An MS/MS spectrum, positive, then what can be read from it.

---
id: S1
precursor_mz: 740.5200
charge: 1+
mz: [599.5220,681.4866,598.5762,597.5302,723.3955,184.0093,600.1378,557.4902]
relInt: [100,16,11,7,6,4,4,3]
Best ion formula, uncertain: C41H75NO8P+. It comes off at 2091 s.

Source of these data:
Source: Homo sapiens
MS platform: LTQ Orbitrap Velos
Preparation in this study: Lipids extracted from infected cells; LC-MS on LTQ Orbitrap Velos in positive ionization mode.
Treatment: icSARS-CoV infection
Time: 48 h post-infection
Material: cells
Dose: MOI 5
Strain: 2B4
Method: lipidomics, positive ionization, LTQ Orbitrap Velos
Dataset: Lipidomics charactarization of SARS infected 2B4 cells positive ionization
